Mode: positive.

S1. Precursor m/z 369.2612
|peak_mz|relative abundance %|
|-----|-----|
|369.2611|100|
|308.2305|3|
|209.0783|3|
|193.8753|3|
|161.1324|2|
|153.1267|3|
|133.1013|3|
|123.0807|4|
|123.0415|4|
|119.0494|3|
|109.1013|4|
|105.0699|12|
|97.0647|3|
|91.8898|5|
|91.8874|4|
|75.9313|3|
Ion C19H38NaO5+, likely [M+Na]+ of C19H38O5; structure open. This ion alone may not settle the call. It comes off at 5.0 min.
Fragment ions: 97.0647 = C6H9O+ | 105.0699 = C8H9+ | 109.1013 = C8H13+ | 119.0494 = C8H7O+ | 123.0415 = C5H8NaO2+ | 123.0807 = C8H11O+ | 133.1013 = C10H13+ | 153.1267 = C10H17O+ | 161.1324 = C12H17+ | 369.2611 = C19H38NaO5+ (precursor)

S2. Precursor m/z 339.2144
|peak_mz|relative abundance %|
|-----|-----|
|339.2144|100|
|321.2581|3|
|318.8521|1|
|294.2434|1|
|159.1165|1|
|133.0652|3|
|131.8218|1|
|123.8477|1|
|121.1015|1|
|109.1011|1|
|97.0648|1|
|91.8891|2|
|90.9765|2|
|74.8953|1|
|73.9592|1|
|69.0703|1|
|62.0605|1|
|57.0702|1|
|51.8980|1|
By mass alone: 159.1165 C12H15+, 121.1015 C9H13+, 109.1011 C8H13+, 97.0648 C6H9O+, 69.0703 C5H9+, 62.0605 C2H8NO+, 57.0702 C4H9+. It comes off at 5.0 min.

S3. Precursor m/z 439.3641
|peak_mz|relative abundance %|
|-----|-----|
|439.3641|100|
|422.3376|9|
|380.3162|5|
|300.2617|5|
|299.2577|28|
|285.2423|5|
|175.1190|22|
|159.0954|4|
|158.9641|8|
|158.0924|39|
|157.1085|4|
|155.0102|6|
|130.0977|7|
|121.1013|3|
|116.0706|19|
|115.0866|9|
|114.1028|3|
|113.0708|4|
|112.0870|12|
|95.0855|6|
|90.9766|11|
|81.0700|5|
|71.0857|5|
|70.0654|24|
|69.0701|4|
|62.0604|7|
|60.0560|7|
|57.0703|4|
Probably FA 18:1 amide of arginine, C24H46N4O3, as [M+H]+. It comes off at 5.1 min.
Fragment ions: 57.0703 = C4H9+ | 62.0604 = C2H8NO+ | 69.0701 = C5H9+ | 70.0654 = C4H8N+ | 71.0857 = C5H11+ | 81.0700 = C6H9+ | 95.0855 = C7H11+ | 112.0870 = C5H10N3+ | 113.0708 = C5H9N2O+ | 114.1028 = C5H12N3+ | 115.0866 = C5H11N2O+ | 116.0706 = C5H10NO2+ | 121.1013 = C9H13+ | 130.0977 = C5H12N3O+ | 157.1085 = C6H13N4O+ | 158.0924 = C6H12N3O2+ | 175.1190 = C6H15N4O2+ | 285.2423 = C17H33O3+ | 299.2577 = C18H35O3+ | 380.3162 = C23H42NO3+ | 422.3376 = C24H44N3O3+ | 439.3641 = C24H47N4O3+ (precursor)

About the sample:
Organism or sample type: Homo sapiens
Acquired on: Q Exactive
Study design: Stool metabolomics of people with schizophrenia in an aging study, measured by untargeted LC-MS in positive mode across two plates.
This injection: material: stool; method: positive mode, Q Exactive; clinical group: schizophrenia
Study: Schizophrenia and aging study
Keywords: Metabolomics, Stool, LC/MS
